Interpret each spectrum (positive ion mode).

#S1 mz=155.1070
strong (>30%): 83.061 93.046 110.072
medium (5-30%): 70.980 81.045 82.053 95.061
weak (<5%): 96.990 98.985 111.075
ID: Low-mass fragments fit 95.061 C5H7N2+, 83.061 C4H7N2+, 81.045 C4H5N2+. Eluted at 0.2 min.

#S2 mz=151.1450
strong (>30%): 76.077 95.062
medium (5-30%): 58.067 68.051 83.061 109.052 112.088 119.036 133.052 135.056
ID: The ion is C6H19N2O2+. A better scan would help confirm this. Much of the strong signal is not assigned to this ion. Eluted at 0.2 min.

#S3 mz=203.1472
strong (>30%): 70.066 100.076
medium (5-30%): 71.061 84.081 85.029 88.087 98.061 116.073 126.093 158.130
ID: Unknown. Eluted at 0.2 min.

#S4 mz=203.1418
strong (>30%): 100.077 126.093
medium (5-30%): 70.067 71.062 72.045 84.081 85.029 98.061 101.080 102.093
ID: Low-mass fragments fit 126.093 C7H12NO+, 102.093 C5H12NO+, 100.077 C5H10NO+, 98.061 C5H8NO+, 85.029 C4H5O2+, 72.045 C3H6NO+, 71.062 C3H7N2+. Eluted at 0.3 min.

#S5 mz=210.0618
strong (>30%): 111.009 [C5H3O3+ (CH9NO4 lost)] 129.018 [C5H5O4+ (CH7NO3 lost)] 139.004
medium (5-30%): 68.998 [C3HO2+ (C3H11NO5 lost)] 87.009 [C3H3O3+ (C3H9NO4 lost)] 112.012 119.017 126.029 141.040 [C3H9O6+ (C3H3NO lost)] 169.035 [C4H9O7+ (C2H3N lost)]
ID: Likely Citric acid, O=C(O)CC(O)(CC(=O)O)C(=O)O (C6H8O7, [M+NH4]+). Class: Carboxylic acids and derivatives. (p = 0.75). Eluted at 0.3 min.
Possible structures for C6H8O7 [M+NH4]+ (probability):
0.75 Citric acid, O=C(O)CC(O)(CC(=O)O)C(=O)O
0.25 other

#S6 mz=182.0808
strong (>30%): 91.055 [C7H7+ benzyl/tropylium] 95.050 [C6H7O+ (C3H5NO2 lost)] 109.076 119.051 [C8H7O+ (CH5NO2 lost)] 123.045 123.082 124.051 136.076 [C8H10NO+ tyrosine immonium] 167.045
medium (5-30%): 165.042
ID: Likely Tyrosine, NC(Cc1ccc(O)cc1)C(=O)O (C9H11NO3, [M+H]+). Class: Carboxylic acids and derivatives. A better scan would help confirm this. (p = 0.84). Eluted at 0.3 min.
Possible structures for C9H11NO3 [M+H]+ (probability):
0.84 Tyrosine, NC(Cc1ccc(O)cc1)C(=O)O
0.16 other

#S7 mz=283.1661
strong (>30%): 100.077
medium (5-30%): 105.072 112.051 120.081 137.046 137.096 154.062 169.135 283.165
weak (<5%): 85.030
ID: Candidate ion formulas, none certain: C14H23N2O4+ (49% of fragment height). The first would be C14H22N2O4 as [M+H]+. Under C14H23N2O4+: peaks explained: 169.135 C9H17N2O+, 137.096 C9H13O+, 120.081 C8H10N+, 100.077 C5H10NO+. Eluted at 0.5 min.

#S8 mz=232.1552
strong (>30%): 85.029 [C4H5O2+ (C7H17NO2 lost)]
medium (5-30%): 84.080 97.067 115.079 119.085 123.083 137.098 139.076 [C8H11O2+ (C3H11NO2 lost)] 144.101 173.083 [C8H13O4+ (C3H9N lost)]
ID: The ion is C11H22NO4+. Class: Fatty Acyls. A better scan would help confirm this. (p = 0.98). Eluted at 0.6 min.

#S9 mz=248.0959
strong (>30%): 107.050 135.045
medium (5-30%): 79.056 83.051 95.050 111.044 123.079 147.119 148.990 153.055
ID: Low-mass fragments fit 95.050 C6H7O+. Candidate ion formulas, none certain: C10H18NO4S+ (46% of fragment height). Eluted at 0.8 min.

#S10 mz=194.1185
strong (>30%): 120.046 [C7H6NO+ (C4H10O lost)] 121.030 [C7H5O2+ (C4H11N lost)] 135.044 [C8H7O2+ (C3H9N lost)]
medium (5-30%): 65.040 91.053 92.049 [C6H6N+ (C5H10O2 lost)] 93.036 105.073 107.049 [C7H7O+ (C4H9NO lost)] 111.045 [C6H7O2+ (C5H9N lost)]
ID: Best ion formula, uncertain: C11H16NO2+. This spectrum alone may not be enough to confirm it. (p = 0.73). Eluted at 0.8 min.

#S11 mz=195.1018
strong (>30%): 121.029 [C7H5O2+ (C4H10O lost)]
medium (5-30%): 92.052 93.035 [C6H5O+ (C5H10O2 lost)] 107.050 [C7H7O+ (C4H8O2 lost)] 120.045 135.045 [C8H7O2+ (C3H8O lost)]
weak (<5%): 65.040 98.063 111.045 122.046
ID: C11H15O3+; most likely C11H14O3 as [M+H]+. No structure assigned. (p = 0.78). Eluted at 0.8 min.
Possible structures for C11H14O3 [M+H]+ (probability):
0.14 Isobutyl salicylate, CC(C)COC(=O)c1ccccc1O
0.05 Butyl salicylate, CCCCOC(=O)c1ccccc1O
0.81 other

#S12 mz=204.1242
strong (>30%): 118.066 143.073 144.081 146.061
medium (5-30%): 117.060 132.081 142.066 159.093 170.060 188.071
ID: Best ion formula, uncertain: C9H18NO4+. This spectrum alone may not be enough to confirm it. Much of the strong signal is not assigned to this ion. Eluted at 0.9 min.

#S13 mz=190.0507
strong (>30%): 116.050 [C8H6N+ (C2H2O3 lost)] 144.045 [C9H6NO+ (CH2O2 lost)] 146.060 [C9H8NO+ (CO2 lost)] 162.056 [C9H8NO2+ (CO lost)]
medium (5-30%): 89.039 [C7H5+ (C3H3NO3 lost)] 117.057 118.066 [C8H8N+ (C2O3 lost)] 143.073 145.048 163.059
ID: Best ion formula, uncertain: C10H8NO3+. This spectrum alone may not be enough to confirm it. (p = 0.82). Eluted at 1.4 min.

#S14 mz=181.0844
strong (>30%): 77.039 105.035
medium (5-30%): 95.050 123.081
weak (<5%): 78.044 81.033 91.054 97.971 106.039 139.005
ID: Low-mass fragments fit 77.039 C6H5+. Eluted at 1.4 min.

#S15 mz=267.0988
strong (>30%): 162.056 [C9H8NO2+ (C3H7NO3 lost)]
medium (5-30%): 110.061 [C6H8NO+ (C6H7NO4 lost)] 136.040 [C7H6NO2+ (C5H9NO3 lost)] 163.059 190.051 [C10H8NO3+ (C2H7NO2 lost)]
weak (<5%): 99.008 [C4H3O3+ (C8H12N2O2 lost)] 120.046 [C7H6NO+ (C5H9NO4 lost)] 134.061 [C8H8NO+ (C4H7NO4 lost)] 166.050 [C8H8NO3+ (C4H7NO2 lost)] 208.062 [C10H10NO4+ (C2H5NO lost)]
ID: [M+H]+ of C12H14N2O5; a weak lead is 2-acetamido-4-(2-amino-3-hydroxyphenyl)-4-oxobutanoic acid, CC(=O)NC(CC(=O)c1cccc(O)c1N)C(=O)O or something close to it. Class: Carboxylic acids and derivatives. (p = 0.60). Eluted at 1.5 min.
Possible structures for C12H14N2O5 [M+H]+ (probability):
0.44 2-acetamido-4-(2-amino-3-hydroxyphenyl)-4-oxobutanoic acid, CC(=O)NC(CC(=O)c1cccc(O)c1N)C(=O)O
0.04 CC(=O)NC(CC(=O)c1cc(O)ccc1N)C(=O)O (in silico)
0.52 other

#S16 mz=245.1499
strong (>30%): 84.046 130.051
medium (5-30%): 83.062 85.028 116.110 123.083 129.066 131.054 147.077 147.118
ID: Low-mass fragments fit 147.077 C5H11N2O3+, 130.051 C5H8NO3+, 129.066 C5H9N2O2+. Eluted at 3.0 min.

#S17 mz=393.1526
strong (>30%): 216.089 [C10H10N5O+ (C6H11NO5 lost)] 240.088 [C11H14NO5+ (C5H7N5O lost)] 300.110 [C14H14N5O3+ (C2H7NO3 lost)]
medium (5-30%): 204.091 [C11H12N2O2+•] 217.092 230.105 [C11H12N5O+ (C5H9NO5 lost)] 241.092 246.099 268.085 [C13H10N5O2+ (C3H11NO4 lost)] 301.111
ID: [M+H]+ of C16H20N6O6; best candidate, uncertain: COC(=O)NC(C(=O)OC)C(O)Cc1c(C)nc2n(C)c3nc[nH]c3c(=O)n12. Class: Carboxylic acids and derivatives. (p = 0.66). Eluted at 3.3 min.
Possible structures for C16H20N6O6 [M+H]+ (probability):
0.66 COC(=O)NC(C(=O)OC)C(O)Cc1c(C)nc2n(C)c3nc[nH]c3c(=O)n12
0.03 COC(=O)NC(CC(O)c1c(C)nc2n(C)c3nc[nH]c3c(=O)n12)C(=O)OC (in silico)
0.31 other

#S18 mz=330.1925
strong (>30%): 123.082 151.076 [C9H11O2+ (C7H17NO4 lost)]
medium (5-30%): 81.070 [C6H9+] 85.028 [C4H5O2+] 109.068 111.080 144.103 [C7H14NO2+ (C9H14O4 lost)] 152.079 283.065 330.191 [precursor]
ID: C16H28NO6+; most likely C16H27NO6 as [M+H]+. No structure assigned. Class: Fatty Acyls. (p = 0.93). Eluted at 3.3 min.

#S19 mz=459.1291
strong (>30%): 182.051 [C6H8N5S+] 208.029 [C6H10NO5S+] 327.087
medium (5-30%): 134.044 210.024 328.090
weak (<5%): 165.026 181.083 209.033 241.076
ID: Likely CSc1nc(NC(=O)NC(C(=O)O)C(C)O)c2ncn(C3OC(CO)C(O)C3O)c2n1 (C16H22N6O8S, [M+H]+). Class: Purine nucleosides. (p = 0.74). Eluted at 3.3 min.
Possible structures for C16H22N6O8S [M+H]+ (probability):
0.74 CSc1nc(NC(=O)NC(C(=O)O)C(C)O)c2ncn(C3OC(CO)C(O)C3O)c2n1
0.26 other

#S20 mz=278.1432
strong (>30%): 119.086 [C9H11+ (C3H13NO4S lost)] 137.097 [C9H13O+ (C3H11NO3S lost)] 165.091 [C10H13O2+ (C2H11NO2S lost)]
medium (5-30%): 91.056 [C7H7+ (C5H17NO4S lost)] 95.086 [C7H11+ (C5H13NO4S lost)] 109.102 [C8H13+ (C4H11NO4S lost)] 138.099 147.080 155.107 [C9H15O2+ (C3H9NO2S lost)] 183.102 [C10H15O3+ (C2H9NOS lost)]
ID: C12H24NO4S+; most likely C12H20O4S as [M+NH4]+. No structure assigned. (p = 0.73). Eluted at 3.5 min.

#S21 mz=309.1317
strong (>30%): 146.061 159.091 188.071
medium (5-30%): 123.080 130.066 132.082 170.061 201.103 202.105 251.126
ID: Low-mass fragments fit 132.082 C9H10N+, 130.066 C9H8N+. Possible markers: 130.066 (indole methylene). Eluted at 3.6 min.

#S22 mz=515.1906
strong (>30%): 269.090
medium (5-30%): 130.067 [C9H8N+ indolylmethyl (quinolinium)] 188.073 201.103 [C12H13N2O+] 241.064 [C16H10NaO+] 267.088 267.120 269.134 [C21H17+] 270.093 271.113 [C20H15O+]
ID: Likely N-Acetyltryptophan, CC(=O)NC(Cc1c[nH]c2ccccc12)C(=O)O (C13H14N2O3, [2M+Na]+). Class: Carboxylic acids and derivatives. Another ion of the same compound would help confirm this. (p = 0.81). Eluted at 3.7 min.

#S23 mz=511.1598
strong (>30%): 170.060 [C11H8NO+] 267.076 [C13H12N2NaO3+]
medium (5-30%): 171.064 192.044 [C11H7NNaO+] 193.046 209.078 265.111 [C15H13N4O+] 267.118 [C21H15+] 268.080 425.154 [C26H21N2O4+ (H3N2NaO2 lost)]
ID: Best ion formula, uncertain: C26H24N4NaO6+. (p = 0.81). Eluted at 3.9 min.

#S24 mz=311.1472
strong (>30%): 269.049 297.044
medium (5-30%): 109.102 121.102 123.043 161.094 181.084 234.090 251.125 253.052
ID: Best ion formula, uncertain: C14H24NaO6+. This spectrum alone may not be enough to confirm it. Much of the strong signal is not assigned to this ion. Eluted at 3.9 min.

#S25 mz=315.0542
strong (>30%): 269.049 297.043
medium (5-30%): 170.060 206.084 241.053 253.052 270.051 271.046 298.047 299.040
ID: Precursor loses CH2O2 to 269.049. Candidate ion formulas, none certain: C17H12KN2O2+ (61% of fragment height). Eluted at 3.9 min.

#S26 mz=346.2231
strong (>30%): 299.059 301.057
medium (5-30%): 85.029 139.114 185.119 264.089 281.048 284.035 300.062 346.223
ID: The ion is C17H32NO6+. A better scan would help confirm this. Much of the strong signal is not assigned to this ion. Eluted at 4.0 min.

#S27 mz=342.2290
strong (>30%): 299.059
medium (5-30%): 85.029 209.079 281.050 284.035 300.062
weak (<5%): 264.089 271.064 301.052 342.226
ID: The ion is C18H32NO5+. A better scan would help confirm this. Much of the strong signal is not assigned to this ion. Eluted at 4.0 min.

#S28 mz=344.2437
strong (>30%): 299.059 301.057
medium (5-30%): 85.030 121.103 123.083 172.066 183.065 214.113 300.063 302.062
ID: Best ion formula, uncertain: C18H34NO5+. This spectrum alone may not be enough to confirm it. Much of the strong signal is not assigned to this ion. Eluted at 4.0 min.

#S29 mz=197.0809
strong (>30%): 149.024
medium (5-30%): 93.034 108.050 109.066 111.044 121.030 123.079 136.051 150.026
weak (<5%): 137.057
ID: Low-mass fragments fit 109.066 C7H9O+, 93.034 C6H5O+. Candidate ion formulas, none certain: C10H13O4+ (54% of fragment height). Eluted at 4.1 min.

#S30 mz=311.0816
strong (>30%): 108.045 [C6H6NO+] 156.012 [C6H6NO2S+ (C6H9N3O2 lost)] 156.077 [C6H10N3O2+ (C6H5NO2S lost)]
medium (5-30%): 92.051 [C6H6N+] 154.062 [C6H8N3O2+ (C6H7NO2S lost)] 157.080 173.059 218.024 [C6H8N3O4S+ (C6H7N lost)] 245.104 [C12H13N4O2+ (H2O2S lost)] 311.081 [precursor]
ID: Likely Sulfadimethoxine, COc1cc(NS(=O)(=O)c2ccc(N)cc2)nc(OC)n1 (C12H14N4O4S, [M+H]+). Class: Benzene and substituted derivatives. (p = 0.71). Eluted at 4.3 min.
Possible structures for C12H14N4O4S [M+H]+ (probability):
0.71 Sulfadimethoxine, COc1cc(NS(=O)(=O)c2ccc(N)cc2)nc(OC)n1
0.09 sulphamoprine, COc1cc(OC)nc(NS(=O)(=O)c2ccc(N)cc2)n1
0.05 Sulfadoxine, COc1ncnc(NS(=O)(=O)c2ccc(N)cc2)c1OC
0.15 other

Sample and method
The study covers: Homo sapiens, Vigna unguiculata
Acquired on: maXis
Sample: extract: methanol
Study: legume consumption untargeted MS data
Tags: legume, foodomics, urine, human, food
